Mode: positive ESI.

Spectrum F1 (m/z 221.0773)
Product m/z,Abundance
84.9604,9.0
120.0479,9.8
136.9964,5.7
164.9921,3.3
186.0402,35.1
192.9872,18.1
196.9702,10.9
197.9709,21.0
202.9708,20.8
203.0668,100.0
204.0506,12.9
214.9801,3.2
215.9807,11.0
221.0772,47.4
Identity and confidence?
Precursor loses NH3 to 204.0506, H2O to 203.0668, H2O + NH3 to 186.0402. Formula: undetermined. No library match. Observed at 0.5 min.

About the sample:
Source given for the study: environmental samples
Mass spectrometer: Q Exactive
Preparation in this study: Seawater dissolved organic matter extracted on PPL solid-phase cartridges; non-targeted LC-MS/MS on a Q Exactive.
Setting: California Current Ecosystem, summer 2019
Extract: PPL solid-phase extraction
Material: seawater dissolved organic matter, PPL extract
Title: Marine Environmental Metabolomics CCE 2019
